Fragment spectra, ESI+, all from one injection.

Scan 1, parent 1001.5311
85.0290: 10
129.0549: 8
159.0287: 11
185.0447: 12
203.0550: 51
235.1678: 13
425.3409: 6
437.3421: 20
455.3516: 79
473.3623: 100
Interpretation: Ion C50H81O20+, likely [M+H]+ of C50H80O20; structure open. (p = 0.83). RT = 6.0 min.
Peak assignments: 85.0290 C4H5O2+; 129.0549 C6H9O3+; 159.0287 C6H7O5+; 185.0447 C8H9O5+; 203.0550 C8H11O6+; 425.3409 C29H45O2+; 437.3421 C30H45O2+; 455.3516 C30H47O3+; 473.3623 C30H49O4+

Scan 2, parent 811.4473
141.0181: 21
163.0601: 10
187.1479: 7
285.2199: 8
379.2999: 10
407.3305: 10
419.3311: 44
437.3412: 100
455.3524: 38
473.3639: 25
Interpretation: Ion C42H67O15+, likely [M+H]+ of C42H66O15; structure open. (p = 0.79). RT = 6.3 min.
Peak assignments: 141.0181 C6H5O4+; 163.0601 C6H11O5+; 187.1479 C14H19+; 379.2999 C27H39O+; 407.3305 C29H43O+; 419.3311 C30H43O+; 437.3412 C30H45O2+; 455.3524 C30H47O3+; 473.3639 C30H49O4+

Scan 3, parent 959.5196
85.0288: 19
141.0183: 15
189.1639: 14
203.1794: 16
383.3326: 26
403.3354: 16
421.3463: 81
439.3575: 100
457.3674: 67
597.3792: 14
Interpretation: Ion C48H79O19+, likely [M+H]+ of C48H78O19; structure open. (p = 0.99). RT = 6.4 min.
Peak assignments: 85.0288 C4H5O2+; 141.0183 C6H5O4+; 203.1794 C15H23+; 383.3326 C27H43O+; 403.3354 C30H43+; 421.3463 C30H45O+; 439.3575 C30H47O2+; 457.3674 C30H49O3+; 597.3792 C36H53O7+
Structure candidates for C48H78O19 [M+H]+, most likely first: CC1OC(OC2C(OC3C(OC4CCC5(C)C(CCC6(C)C5CC=C5C7CC(C)(CO)CC(O)C7(C)CCC56C)C4(C)CO)OC(C(=O)O)C(O)C3O)OC(CO)C(O)C2O)C(O)C(O)C1O (0.11); soyasaponin A3, CC1OC(OC2C(OC3C(OC4CCC5(C)C(CCC6(C)C5CC=C5C7CC(C)(C)C(O)C(O)C7(C)CCC56C)C4(C)CO)OC(C(=O)O)C(O)C3O)OC(CO)C(O)C2O)C(O)C(O)C1O (0.03); not listed (0.86)

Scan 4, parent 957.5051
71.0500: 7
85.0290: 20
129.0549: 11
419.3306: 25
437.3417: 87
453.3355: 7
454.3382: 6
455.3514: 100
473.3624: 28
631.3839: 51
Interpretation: Ion C48H77O19+, likely [M+H]+ of C48H76O19; structure open. (p = 0.88). RT = 6.2 min.
Peak assignments: 71.0500 C4H7O+; 85.0290 C4H5O2+; 129.0549 C6H9O3+; 419.3306 C30H43O+; 437.3417 C30H45O2+; 453.3355 C30H45O3+; 455.3514 C30H47O3+; 473.3624 C30H49O4+; 631.3839 C36H55O9+
Structure candidates for C48H76O19 [M+H]+, most likely first: CC1OC(OC2C(OC3C(OC4CCC5(C)C(CCC6(C)C5CC=C5C7CC(C)(C)CC(O)C7(C)CC(=O)C56C)C4(C)CO)OC(C(=O)O)C(O)C3O)OC(CO)C(O)C2O)C(O)C(O)C1O (0.07); CC1OC(OC2C(OC3C(OC4CCC5(C)C(CCC6(C)C5C(=O)C=C5C7CC(C)(C)CC(O)C7(C)CCC56C)C4(C)CO)OC(C(=O)O)C(O)C3O)OC(CO)C(O)C2O)C(O)C(O)C1O (0.04); not listed (0.89)

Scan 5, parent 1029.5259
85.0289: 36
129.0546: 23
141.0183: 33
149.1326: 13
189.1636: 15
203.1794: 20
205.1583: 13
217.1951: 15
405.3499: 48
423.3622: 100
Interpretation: Likely Pisumsaponin I, CC1OC(OC2C(OC3C(OC4CCC5(C)C(CCC6(C)C5CC=C5C7CC(C)(C)CC(OC(=O)CC(=O)O)C7(C)CCC56C)C4(C)CO)OC(C(=O)O)C(O)C3O)OC(CO)C(O)C2O)C(O)C(O)C1O or a close isomer (C51H80O21, [M+H]+). Class: Prenol lipids. (p = 0.81). RT = 6.3 min.
Peak assignments: 85.0289 C4H5O2+; 129.0546 C6H9O3+; 141.0183 C6H5O4+; 149.1326 C11H17+; 203.1794 C15H23+; 205.1583 C14H21O+; 217.1951 C16H25+; 423.3622 C30H47O+
Structure candidates for C51H80O21 [M+H]+, most likely first: Pisumsaponin I, CC1OC(OC2C(OC3C(OC4CCC5(C)C(CCC6(C)C5CC=C5C7CC(C)(C)CC(OC(=O)CC(=O)O)C7(C)CCC56C)C4(C)CO)OC(C(=O)O)C(O)C3O)OC(CO)C(O)C2O)C(O)C(O)C1O (0.08); 3-(4'O-Malonyl)Rha(1-2)Gal(1-2)GluA-Soyasaponenol B( NMR), CC1OC(OC2C(OC3C(OC4CCC5(C)C(CCC6(C)C5CC=C5C7CC(C)(C)CC(O)C7(C)CCC56C)C4(C)CO)OC(C(=O)O)C(O)C3O)OC(CO)C(O)C2O)C(O)C(O)C1OC(=O)CC(=O)O (0.06); not listed (0.86)

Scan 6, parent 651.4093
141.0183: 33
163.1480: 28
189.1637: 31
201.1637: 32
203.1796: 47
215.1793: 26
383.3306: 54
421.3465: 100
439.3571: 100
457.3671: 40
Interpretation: Tentatively soyasapogenol A 3-O-beta-glucuronide, CC1(C)CC2C3=CCC4C5(C)CCC(OC6OC(C(=O)O)C(O)C(O)C6O)C(C)(CO)C5CCC4(C)C3(C)CCC2(C)C(O)C1O or a related isomer (C36H58O10, [M+H]+). (p = 0.51). RT = 6.4 min.
Peak assignments: 141.0183 C6H5O4+; 163.1480 C12H19+; 201.1637 C15H21+; 203.1796 C15H23+; 215.1793 C16H23+; 383.3306 C27H43O+; 421.3465 C30H45O+; 439.3571 C30H47O2+; 457.3671 C30H49O3+
Structure candidates for C36H58O10 [M+H]+, most likely first: soyasapogenol A 3-O-beta-glucuronide, CC1(C)CC2C3=CCC4C5(C)CCC(OC6OC(C(=O)O)C(O)C(O)C6O)C(C)(CO)C5CCC4(C)C3(C)CCC2(C)C(O)C1O (0.28); not listed (0.72)

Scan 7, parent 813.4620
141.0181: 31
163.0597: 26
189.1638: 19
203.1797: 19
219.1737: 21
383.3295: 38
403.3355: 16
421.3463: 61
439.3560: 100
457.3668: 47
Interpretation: Tentatively Kudzusaponin SA1, CC1(C)CC2C3=CCC4C5(C)CCC(OC6OC(C(=O)O)C(O)C(O)C6OC6OC(CO)C(O)C(O)C6O)C(C)(CO)C5CCC4(C)C3(C)CCC2(C)C(O)C1O or a related isomer (C42H68O15, [M+H]+). (p = 0.52). RT = 6.4 min.
Peak assignments: 141.0181 C6H5O4+; 163.0597 C6H11O5+; 203.1797 C15H23+; 219.1737 C15H23O+; 383.3295 C27H43O+; 403.3355 C30H43+; 421.3463 C30H45O+; 439.3560 C30H47O2+; 457.3668 C30H49O3+
Structure candidates for C42H68O15 [M+H]+, most likely first: Kudzusaponin SA1, CC1(C)CC2C3=CCC4C5(C)CCC(OC6OC(C(=O)O)C(O)C(O)C6OC6OC(CO)C(O)C(O)C6O)C(C)(CO)C5CCC4(C)C3(C)CCC2(C)C(O)C1O (0.16); not listed (0.84)

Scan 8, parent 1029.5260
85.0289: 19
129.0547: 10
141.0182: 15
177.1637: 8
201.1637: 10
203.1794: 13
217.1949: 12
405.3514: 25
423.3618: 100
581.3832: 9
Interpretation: Likely Pisumsaponin I, CC1OC(OC2C(OC3C(OC4CCC5(C)C(CCC6(C)C5CC=C5C7CC(C)(C)CC(OC(=O)CC(=O)O)C7(C)CCC56C)C4(C)CO)OC(C(=O)O)C(O)C3O)OC(CO)C(O)C2O)C(O)C(O)C1O or a close isomer (C51H80O21, [M+H]+). Class: Prenol lipids. (p = 0.84). RT = 6.4 min.
Peak assignments: 85.0289 C4H5O2+; 129.0547 C6H9O3+; 141.0182 C6H5O4+; 177.1637 C13H21+; 201.1637 C15H21+; 203.1794 C15H23+; 217.1949 C16H25+; 405.3514 C30H45+; 423.3618 C30H47O+; 581.3832 C36H53O6+
Structure candidates for C51H80O21 [M+H]+, most likely first: Pisumsaponin I, CC1OC(OC2C(OC3C(OC4CCC5(C)C(CCC6(C)C5CC=C5C7CC(C)(C)CC(OC(=O)CC(=O)O)C7(C)CCC56C)C4(C)CO)OC(C(=O)O)C(O)C3O)OC(CO)C(O)C2O)C(O)C(O)C1O (0.08); 3-(4'O-Malonyl)Rha(1-2)Gal(1-2)GluA-Soyasaponenol B( NMR), CC1OC(OC2C(OC3C(OC4CCC5(C)C(CCC6(C)C5CC=C5C7CC(C)(C)CC(O)C7(C)CCC56C)C4(C)CO)OC(C(=O)O)C(O)C3O)OC(CO)C(O)C2O)C(O)C(O)C1OC(=O)CC(=O)O (0.06); not listed (0.86)

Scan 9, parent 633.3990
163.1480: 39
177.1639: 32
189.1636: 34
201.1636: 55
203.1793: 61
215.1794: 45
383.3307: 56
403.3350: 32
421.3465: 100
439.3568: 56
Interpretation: Likely Calenduloside E, CC1(C)CCC2(C(=O)O)CCC3(C)C(=CCC4C5(C)CCC(OC6OC(C(=O)O)C(O)C(O)C6O)C(C)(C)C5CCC43C)C2C1 or a close isomer (C36H56O9, [M+H]+). (p = 0.73). RT = 6.4 min.
Peak assignments: 163.1480 C12H19+; 177.1639 C13H21+; 201.1636 C15H21+; 203.1793 C15H23+; 215.1794 C16H23+; 383.3307 C27H43O+; 403.3350 C30H43+; 421.3465 C30H45O+; 439.3568 C30H47O2+

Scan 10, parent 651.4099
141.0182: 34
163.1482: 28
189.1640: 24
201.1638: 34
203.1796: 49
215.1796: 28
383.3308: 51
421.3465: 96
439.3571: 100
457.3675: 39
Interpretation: Tentatively soyasapogenol A 3-O-beta-glucuronide, CC1(C)CC2C3=CCC4C5(C)CCC(OC6OC(C(=O)O)C(O)C(O)C6O)C(C)(CO)C5CCC4(C)C3(C)CCC2(C)C(O)C1O or a related isomer (C36H58O10, [M+H]+). (p = 0.51). RT = 6.4 min.
Peak assignments: 141.0182 C6H5O4+; 163.1482 C12H19+; 201.1638 C15H21+; 203.1796 C15H23+; 215.1796 C16H23+; 383.3308 C27H43O+; 421.3465 C30H45O+; 439.3571 C30H47O2+; 457.3675 C30H49O3+
Structure candidates for C36H58O10 [M+H]+, most likely first: soyasapogenol A 3-O-beta-glucuronide, CC1(C)CC2C3=CCC4C5(C)CCC(OC6OC(C(=O)O)C(O)C(O)C6O)C(C)(CO)C5CCC4(C)C3(C)CCC2(C)C(O)C1O (0.28); not listed (0.72)

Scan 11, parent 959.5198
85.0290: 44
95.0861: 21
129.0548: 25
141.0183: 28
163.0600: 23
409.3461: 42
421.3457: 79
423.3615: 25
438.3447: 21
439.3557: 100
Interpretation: Tentatively soyasaponin A3, CC1OC(OC2C(OC3C(OC4CCC5(C)C(CCC6(C)C5CC=C5C7CC(C)(C)C(O)C(O)C7(C)CCC56C)C4(C)CO)OC(C(=O)O)C(O)C3O)OC(CO)C(O)C2O)C(O)C(O)C1O or a related isomer (C48H78O19, [M+H]+). (p = 0.52). RT = 6.1 min.
Peak assignments: 85.0290 C4H5O2+; 95.0861 C7H11+; 129.0548 C6H9O3+; 141.0183 C6H5O4+; 163.0600 C6H11O5+; 409.3461 C29H45O+; 421.3457 C30H45O+; 423.3615 C30H47O+; 439.3557 C30H47O2+
Structure candidates for C48H78O19 [M+H]+, most likely first: CC1OC(OC2C(OC3C(OC4CCC5(C)C(CCC6(C)C5CC=C5C7CC(C)(CO)CC(O)C7(C)CCC56C)C4(C)CO)OC(C(=O)O)C(O)C3O)OC(CO)C(O)C2O)C(O)C(O)C1O (0.20); soyasaponin A3, CC1OC(OC2C(OC3C(OC4CCC5(C)C(CCC6(C)C5CC=C5C7CC(C)(C)C(O)C(O)C7(C)CCC56C)C4(C)CO)OC(C(=O)O)C(O)C3O)OC(CO)C(O)C2O)C(O)C(O)C1O (0.10); not listed (0.70)

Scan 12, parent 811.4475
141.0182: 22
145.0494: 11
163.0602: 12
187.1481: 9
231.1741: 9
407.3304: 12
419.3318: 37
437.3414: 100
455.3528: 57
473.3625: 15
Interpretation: Ion C42H67O15+, likely [M+H]+ of C42H66O15; structure open. (p = 0.79). RT = 6.1 min.
Peak assignments: 141.0182 C6H5O4+; 145.0494 C6H9O4+; 163.0602 C6H11O5+; 187.1481 C14H19+; 231.1741 C16H23O+; 407.3304 C29H43O+; 419.3318 C30H43O+; 437.3414 C30H45O2+; 455.3528 C30H47O3+; 473.3625 C30H49O4+
Structure candidates for C42H66O15 [M+H]+, most likely first: Azukisaponin III, CC1(C(=O)O)CCC2(C)CCC3(C)C(=CCC4C5(C)CCC(OC6OC(C(=O)O)C(O)C(O)C6OC6OC(CO)C(O)C(O)C6O)C(C)(CO)C5CCC43C)C2C1 (0.12); not listed (0.88)

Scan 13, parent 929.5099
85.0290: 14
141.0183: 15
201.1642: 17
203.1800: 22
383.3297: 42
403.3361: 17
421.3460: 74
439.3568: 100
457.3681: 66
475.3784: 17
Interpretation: Ion C47H77O18+, likely [M+H]+ of C47H76O18; structure open. Class: Prenol lipids. (p = 0.93). RT = 6.4 min.
Peak assignments: 85.0290 C4H5O2+; 141.0183 C6H5O4+; 201.1642 C15H21+; 203.1800 C15H23+; 383.3297 C27H43O+; 403.3361 C30H43+; 421.3460 C30H45O+; 439.3568 C30H47O2+; 457.3681 C30H49O3+; 475.3784 C30H51O4+
Structure candidates for C47H76O18 [M+H]+, most likely first: CC1OC(OC2C(OC3C(OC4CCC5(C)C(CCC6(C)C5CC=C5C7CC(C)(CO)CC(O)C7(C)CCC56C)C4(C)CO)OC(C(=O)O)C(O)C3O)OCC(O)C2O)C(O)C(O)C1O (0.28); CC1OC(OC2C(OC3C(OC4CCC5(C)C(CCC6(C)C5CC=C5C7CC(C)(C)C(O)C(O)C7(C)CCC56C)C4(C)CO)OC(C(=O)O)C(O)C3O)OCC(O)C2O)C(O)C(O)C1O (0.03); not listed (0.69)

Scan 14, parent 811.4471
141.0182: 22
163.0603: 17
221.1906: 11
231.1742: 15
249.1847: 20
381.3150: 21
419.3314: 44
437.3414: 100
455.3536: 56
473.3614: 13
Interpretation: Ion C42H67O15+, likely [M+H]+ of C42H66O15; structure open. (p = 0.76). RT = 6.4 min.
Peak assignments: 141.0182 C6H5O4+; 163.0603 C6H11O5+; 221.1906 C15H25O+; 231.1742 C16H23O+; 249.1847 C16H25O2+; 381.3150 C27H41O+; 419.3314 C30H43O+; 437.3414 C30H45O2+; 455.3536 C30H47O3+; 473.3614 C30H49O4+

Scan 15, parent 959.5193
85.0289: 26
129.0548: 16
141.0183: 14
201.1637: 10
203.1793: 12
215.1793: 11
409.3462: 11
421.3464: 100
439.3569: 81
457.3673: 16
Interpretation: Tentatively soyasaponin A3, CC1OC(OC2C(OC3C(OC4CCC5(C)C(CCC6(C)C5CC=C5C7CC(C)(C)C(O)C(O)C7(C)CCC56C)C4(C)CO)OC(C(=O)O)C(O)C3O)OC(CO)C(O)C2O)C(O)C(O)C1O or a related isomer (C48H78O19, [M+H]+). (p = 0.53). RT = 6.0 min.
Peak assignments: 85.0289 C4H5O2+; 129.0548 C6H9O3+; 141.0183 C6H5O4+; 201.1637 C15H21+; 203.1793 C15H23+; 215.1793 C16H23+; 409.3462 C29H45O+; 421.3464 C30H45O+; 439.3569 C30H47O2+; 457.3673 C30H49O3+
Structure candidates for C48H78O19 [M+H]+, most likely first: CC1OC(OC2C(OC3C(OC4CCC5(C)C(CCC6(C)C5CC=C5C7CC(C)(CO)CC(O)C7(C)CCC56C)C4(C)CO)OC(C(=O)O)C(O)C3O)OC(CO)C(O)C2O)C(O)C(O)C1O (0.20); soyasaponin A3, CC1OC(OC2C(OC3C(OC4CCC5(C)C(CCC6(C)C5CC=C5C7CC(C)(C)C(O)C(O)C7(C)CCC56C)C4(C)CO)OC(C(=O)O)C(O)C3O)OC(CO)C(O)C2O)C(O)C(O)C1O (0.10); not listed (0.70)

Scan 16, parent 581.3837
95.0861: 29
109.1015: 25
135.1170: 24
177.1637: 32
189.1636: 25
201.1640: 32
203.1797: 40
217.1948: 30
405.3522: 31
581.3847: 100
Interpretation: Best ion formula, uncertain: C36H53O6+. (p = 0.78). RT = 6.4 min.
Peak assignments: 95.0861 C7H11+; 109.1015 C8H13+; 135.1170 C10H15+; 177.1637 C13H21+; 201.1640 C15H21+; 203.1797 C15H23+; 217.1948 C16H25+; 405.3522 C30H45+; 581.3847 C36H53O6+ (precursor)

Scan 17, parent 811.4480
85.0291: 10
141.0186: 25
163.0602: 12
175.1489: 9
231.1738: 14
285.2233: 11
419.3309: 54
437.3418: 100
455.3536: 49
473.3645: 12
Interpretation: Ion C42H67O15+, likely [M+H]+ of C42H66O15; structure open. (p = 0.78). RT = 6.3 min.
Peak assignments: 85.0291 C4H5O2+; 141.0186 C6H5O4+; 163.0602 C6H11O5+; 175.1489 C13H19+; 231.1738 C16H23O+; 419.3309 C30H43O+; 437.3418 C30H45O2+; 455.3536 C30H47O3+; 473.3645 C30H49O4+

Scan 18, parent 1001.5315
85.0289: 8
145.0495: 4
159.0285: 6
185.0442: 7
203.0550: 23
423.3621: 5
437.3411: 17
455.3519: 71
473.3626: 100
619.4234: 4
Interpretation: Ion C50H81O20+, likely [M+H]+ of C50H80O20; structure open. (p = 0.83). RT = 6.0 min.
Peak assignments: 85.0289 C4H5O2+; 145.0495 C6H9O4+; 159.0285 C6H7O5+; 185.0442 C8H9O5+; 203.0550 C8H11O6+; 423.3621 C30H47O+; 437.3411 C30H45O2+; 455.3519 C30H47O3+; 473.3626 C30H49O4+

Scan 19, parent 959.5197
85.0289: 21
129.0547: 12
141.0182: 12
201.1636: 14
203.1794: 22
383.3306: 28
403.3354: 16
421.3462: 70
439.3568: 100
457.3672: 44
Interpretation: Tentatively soyasaponin A3, CC1OC(OC2C(OC3C(OC4CCC5(C)C(CCC6(C)C5CC=C5C7CC(C)(C)C(O)C(O)C7(C)CCC56C)C4(C)CO)OC(C(=O)O)C(O)C3O)OC(CO)C(O)C2O)C(O)C(O)C1O or a related isomer (C48H78O19, [M+H]+). (p = 0.52). RT = 6.4 min.
Peak assignments: 85.0289 C4H5O2+; 129.0547 C6H9O3+; 141.0182 C6H5O4+; 201.1636 C15H21+; 203.1794 C15H23+; 383.3306 C27H43O+; 403.3354 C30H43+; 421.3462 C30H45O+; 439.3568 C30H47O2+; 457.3672 C30H49O3+
Structure candidates for C48H78O19 [M+H]+, most likely first: CC1OC(OC2C(OC3C(OC4CCC5(C)C(CCC6(C)C5CC=C5C7CC(C)(CO)CC(O)C7(C)CCC56C)C4(C)CO)OC(C(=O)O)C(O)C3O)OC(CO)C(O)C2O)C(O)C(O)C1O (0.20); soyasaponin A3, CC1OC(OC2C(OC3C(OC4CCC5(C)C(CCC6(C)C5CC=C5C7CC(C)(C)C(O)C(O)C7(C)CCC56C)C4(C)CO)OC(C(=O)O)C(O)C3O)OC(CO)C(O)C2O)C(O)C(O)C1O (0.10); not listed (0.70)

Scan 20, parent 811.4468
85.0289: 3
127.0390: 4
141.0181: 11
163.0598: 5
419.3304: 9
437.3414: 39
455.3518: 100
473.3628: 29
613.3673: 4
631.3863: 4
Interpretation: Ion C42H67O15+, likely [M+H]+ of C42H66O15; structure open. (p = 0.78). RT = 6.1 min.
Peak assignments: 141.0181 C6H5O4+; 163.0598 C6H11O5+; 419.3304 C30H43O+; 437.3414 C30H45O2+; 455.3518 C30H47O3+; 473.3628 C30H49O4+
Structure candidates for C42H66O15 [M+H]+, most likely first: Azukisaponin III, CC1(C(=O)O)CCC2(C)CCC3(C)C(=CCC4C5(C)CCC(OC6OC(C(=O)O)C(O)C(O)C6OC6OC(CO)C(O)C(O)C6O)C(C)(CO)C5CCC43C)C2C1 (0.12); not listed (0.88)

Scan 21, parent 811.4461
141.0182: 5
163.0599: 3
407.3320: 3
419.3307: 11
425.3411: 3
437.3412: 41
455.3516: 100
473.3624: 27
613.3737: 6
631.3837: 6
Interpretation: Tentatively CC1(C)CC(O)C2(C=O)CCC3(C)C(=CCC4C5(C)CCC(OC6OC(C(=O)O)C(O)C(O)C6OC6OC(CO)C(O)C(O)C6O)C(C)(CO)C5CCC43C)C2C1 or a related isomer (C42H66O15, [M+H]+). (p = 0.50). RT = 6.1 min.
Peak assignments: 141.0182 C6H5O4+; 419.3307 C30H43O+; 437.3412 C30H45O2+; 455.3516 C30H47O3+; 473.3624 C30H49O4+; 613.3737 C36H53O8+; 631.3837 C36H55O9+

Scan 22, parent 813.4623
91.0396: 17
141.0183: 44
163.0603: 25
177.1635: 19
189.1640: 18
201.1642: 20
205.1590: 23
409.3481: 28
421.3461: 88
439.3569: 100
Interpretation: Tentatively Kudzusaponin SA1, CC1(C)CC2C3=CCC4C5(C)CCC(OC6OC(C(=O)O)C(O)C(O)C6OC6OC(CO)C(O)C(O)C6O)C(C)(CO)C5CCC4(C)C3(C)CCC2(C)C(O)C1O or a related isomer (C42H68O15, [M+H]+). (p = 0.52). RT = 6.2 min.
Peak assignments: 91.0396 C3H7O3+; 141.0183 C6H5O4+; 163.0603 C6H11O5+; 177.1635 C13H21+; 201.1642 C15H21+; 205.1590 C14H21O+; 409.3481 C29H45O+; 421.3461 C30H45O+; 439.3569 C30H47O2+
Structure candidates for C42H68O15 [M+H]+, most likely first: Kudzusaponin SA1, CC1(C)CC2C3=CCC4C5(C)CCC(OC6OC(C(=O)O)C(O)C(O)C6OC6OC(CO)C(O)C(O)C6O)C(C)(CO)C5CCC4(C)C3(C)CCC2(C)C(O)C1O (0.16); not listed (0.84)

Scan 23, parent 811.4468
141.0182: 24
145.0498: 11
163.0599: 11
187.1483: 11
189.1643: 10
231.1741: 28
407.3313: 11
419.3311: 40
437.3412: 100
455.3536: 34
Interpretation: Ion C42H67O15+, likely [M+H]+ of C42H66O15; structure open. (p = 0.80). RT = 6.0 min.
Peak assignments: 141.0182 C6H5O4+; 145.0498 C6H9O4+; 163.0599 C6H11O5+; 187.1483 C14H19+; 231.1741 C16H23O+; 407.3313 C29H43O+; 419.3311 C30H43O+; 437.3412 C30H45O2+; 455.3536 C30H47O3+
Structure candidates for C42H66O15 [M+H]+, most likely first: Azukisaponin III, CC1(C(=O)O)CCC2(C)CCC3(C)C(=CCC4C5(C)CCC(OC6OC(C(=O)O)C(O)C(O)C6OC6OC(CO)C(O)C(O)C6O)C(C)(CO)C5CCC43C)C2C1 (0.12); not listed (0.88)

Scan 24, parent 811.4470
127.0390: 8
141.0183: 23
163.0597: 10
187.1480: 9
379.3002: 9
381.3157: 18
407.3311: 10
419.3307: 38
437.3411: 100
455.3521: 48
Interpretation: Ion C42H67O15+, likely [M+H]+ of C42H66O15; structure open. (p = 0.80). RT = 6.3 min.
Peak assignments: 127.0390 C6H7O3+; 141.0183 C6H5O4+; 163.0597 C6H11O5+; 187.1480 C14H19+; 379.3002 C27H39O+; 381.3157 C27H41O+; 407.3311 C29H43O+; 419.3307 C30H43O+; 437.3411 C30H45O2+; 455.3521 C30H47O3+
Structure candidates for C42H66O15 [M+H]+, most likely first: Azukisaponin III, CC1(C(=O)O)CCC2(C)CCC3(C)C(=CCC4C5(C)CCC(OC6OC(C(=O)O)C(O)C(O)C6OC6OC(CO)C(O)C(O)C6O)C(C)(CO)C5CCC43C)C2C1 (0.12); not listed (0.88)

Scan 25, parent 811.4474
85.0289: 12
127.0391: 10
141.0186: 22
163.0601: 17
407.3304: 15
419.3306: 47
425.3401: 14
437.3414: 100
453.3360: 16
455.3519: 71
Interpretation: Ion C42H67O15+, likely [M+H]+ of C42H66O15; structure open. (p = 0.80). RT = 6.2 min.
Peak assignments: 85.0289 C4H5O2+; 127.0391 C6H7O3+; 141.0186 C6H5O4+; 163.0601 C6H11O5+; 407.3304 C29H43O+; 419.3306 C30H43O+; 425.3401 C29H45O2+; 437.3414 C30H45O2+; 453.3360 C30H45O3+; 455.3519 C30H47O3+
Structure candidates for C42H66O15 [M+H]+, most likely first: Azukisaponin III, CC1(C(=O)O)CCC2(C)CCC3(C)C(=CCC4C5(C)CCC(OC6OC(C(=O)O)C(O)C(O)C6OC6OC(CO)C(O)C(O)C6O)C(C)(CO)C5CCC43C)C2C1 (0.12); not listed (0.88)

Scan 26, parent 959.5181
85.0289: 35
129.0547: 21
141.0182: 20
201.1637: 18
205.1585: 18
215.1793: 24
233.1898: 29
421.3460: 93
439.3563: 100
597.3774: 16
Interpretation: Tentatively soyasaponin A3, CC1OC(OC2C(OC3C(OC4CCC5(C)C(CCC6(C)C5CC=C5C7CC(C)(C)C(O)C(O)C7(C)CCC56C)C4(C)CO)OC(C(=O)O)C(O)C3O)OC(CO)C(O)C2O)C(O)C(O)C1O or a related isomer (C48H78O19, [M+H]+). (p = 0.52). RT = 6.1 min.
Peak assignments: 85.0289 C4H5O2+; 129.0547 C6H9O3+; 141.0182 C6H5O4+; 201.1637 C15H21+; 205.1585 C14H21O+; 215.1793 C16H23+; 233.1898 C16H25O+; 421.3460 C30H45O+; 439.3563 C30H47O2+; 597.3774 C36H53O7+
Structure candidates for C48H78O19 [M+H]+, most likely first: CC1OC(OC2C(OC3C(OC4CCC5(C)C(CCC6(C)C5CC=C5C7CC(C)(CO)CC(O)C7(C)CCC56C)C4(C)CO)OC(C(=O)O)C(O)C3O)OC(CO)C(O)C2O)C(O)C(O)C1O (0.20); soyasaponin A3, CC1OC(OC2C(OC3C(OC4CCC5(C)C(CCC6(C)C5CC=C5C7CC(C)(C)C(O)C(O)C7(C)CCC56C)C4(C)CO)OC(C(=O)O)C(O)C3O)OC(CO)C(O)C2O)C(O)C(O)C1O (0.10); not listed (0.70)

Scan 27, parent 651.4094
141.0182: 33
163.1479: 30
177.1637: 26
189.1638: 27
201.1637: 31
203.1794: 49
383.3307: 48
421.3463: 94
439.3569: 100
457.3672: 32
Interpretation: Tentatively soyasapogenol A 3-O-beta-glucuronide, CC1(C)CC2C3=CCC4C5(C)CCC(OC6OC(C(=O)O)C(O)C(O)C6O)C(C)(CO)C5CCC4(C)C3(C)CCC2(C)C(O)C1O or a related isomer (C36H58O10, [M+H]+). (p = 0.51). RT = 6.4 min.
Peak assignments: 141.0182 C6H5O4+; 163.1479 C12H19+; 177.1637 C13H21+; 201.1637 C15H21+; 203.1794 C15H23+; 383.3307 C27H43O+; 421.3463 C30H45O+; 439.3569 C30H47O2+; 457.3672 C30H49O3+
Structure candidates for C36H58O10 [M+H]+, most likely first: soyasapogenol A 3-O-beta-glucuronide, CC1(C)CC2C3=CCC4C5(C)CCC(OC6OC(C(=O)O)C(O)C(O)C6O)C(C)(CO)C5CCC4(C)C3(C)CCC2(C)C(O)C1O (0.28); not listed (0.72)

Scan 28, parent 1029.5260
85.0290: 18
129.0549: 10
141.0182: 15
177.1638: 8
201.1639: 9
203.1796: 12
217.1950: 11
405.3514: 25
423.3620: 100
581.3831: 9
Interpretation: Likely Pisumsaponin I, CC1OC(OC2C(OC3C(OC4CCC5(C)C(CCC6(C)C5CC=C5C7CC(C)(C)CC(OC(=O)CC(=O)O)C7(C)CCC56C)C4(C)CO)OC(C(=O)O)C(O)C3O)OC(CO)C(O)C2O)C(O)C(O)C1O or a close isomer (C51H80O21, [M+H]+). Class: Prenol lipids. (p = 0.84). RT = 6.4 min.
Peak assignments: 85.0290 C4H5O2+; 129.0549 C6H9O3+; 141.0182 C6H5O4+; 177.1638 C13H21+; 201.1639 C15H21+; 203.1796 C15H23+; 217.1950 C16H25+; 405.3514 C30H45+; 423.3620 C30H47O+; 581.3831 C36H53O6+
Structure candidates for C51H80O21 [M+H]+, most likely first: Pisumsaponin I, CC1OC(OC2C(OC3C(OC4CCC5(C)C(CCC6(C)C5CC=C5C7CC(C)(C)CC(OC(=O)CC(=O)O)C7(C)CCC56C)C4(C)CO)OC(C(=O)O)C(O)C3O)OC(CO)C(O)C2O)C(O)C(O)C1O (0.08); 3-(4'O-Malonyl)Rha(1-2)Gal(1-2)GluA-Soyasaponenol B( NMR), CC1OC(OC2C(OC3C(OC4CCC5(C)C(CCC6(C)C5CC=C5C7CC(C)(C)CC(O)C7(C)CCC56C)C4(C)CO)OC(C(=O)O)C(O)C3O)OC(CO)C(O)C2O)C(O)C(O)C1OC(=O)CC(=O)O (0.06); not listed (0.86)

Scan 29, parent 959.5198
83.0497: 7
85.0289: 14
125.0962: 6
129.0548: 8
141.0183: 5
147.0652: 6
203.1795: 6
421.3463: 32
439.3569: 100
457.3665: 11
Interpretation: Tentatively soyasaponin A3, CC1OC(OC2C(OC3C(OC4CCC5(C)C(CCC6(C)C5CC=C5C7CC(C)(C)C(O)C(O)C7(C)CCC56C)C4(C)CO)OC(C(=O)O)C(O)C3O)OC(CO)C(O)C2O)C(O)C(O)C1O or a related isomer (C48H78O19, [M+H]+). (p = 0.52). RT = 6.3 min.
Peak assignments: 83.0497 C5H7O+; 85.0289 C4H5O2+; 125.0962 C8H13O+; 129.0548 C6H9O3+; 141.0183 C6H5O4+; 147.0652 C6H11O4+; 203.1795 C15H23+; 421.3463 C30H45O+; 439.3569 C30H47O2+; 457.3665 C30H49O3+
Structure candidates for C48H78O19 [M+H]+, most likely first: CC1OC(OC2C(OC3C(OC4CCC5(C)C(CCC6(C)C5CC=C5C7CC(C)(CO)CC(O)C7(C)CCC56C)C4(C)CO)OC(C(=O)O)C(O)C3O)OC(CO)C(O)C2O)C(O)C(O)C1O (0.20); soyasaponin A3, CC1OC(OC2C(OC3C(OC4CCC5(C)C(CCC6(C)C5CC=C5C7CC(C)(C)C(O)C(O)C7(C)CCC56C)C4(C)CO)OC(C(=O)O)C(O)C3O)OC(CO)C(O)C2O)C(O)C(O)C1O (0.10); not listed (0.70)

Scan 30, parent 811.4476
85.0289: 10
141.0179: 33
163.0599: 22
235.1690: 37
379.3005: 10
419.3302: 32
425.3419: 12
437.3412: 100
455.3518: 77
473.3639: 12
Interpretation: Ion C42H67O15+, likely [M+H]+ of C42H66O15; structure open. (p = 0.79). RT = 6.0 min.
Peak assignments: 85.0289 C4H5O2+; 141.0179 C6H5O4+; 163.0599 C6H11O5+; 235.1690 C15H23O2+; 379.3005 C27H39O+; 419.3302 C30H43O+; 425.3419 C29H45O2+; 437.3412 C30H45O2+; 455.3518 C30H47O3+; 473.3639 C30H49O4+
Structure candidates for C42H66O15 [M+H]+, most likely first: Azukisaponin III, CC1(C(=O)O)CCC2(C)CCC3(C)C(=CCC4C5(C)CCC(OC6OC(C(=O)O)C(O)C(O)C6OC6OC(CO)C(O)C(O)C6O)C(C)(CO)C5CCC43C)C2C1 (0.12); not listed (0.88)

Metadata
Organism or sample type: Arachis hypogaea
Mass spectrometer: Orbitrap Fusion
Study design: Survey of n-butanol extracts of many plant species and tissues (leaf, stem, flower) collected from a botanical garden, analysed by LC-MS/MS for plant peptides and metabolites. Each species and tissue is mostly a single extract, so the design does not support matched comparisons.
This injection: setting: botanical garden, adult live plants
Study: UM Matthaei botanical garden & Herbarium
Keywords: Plant peptides
Repository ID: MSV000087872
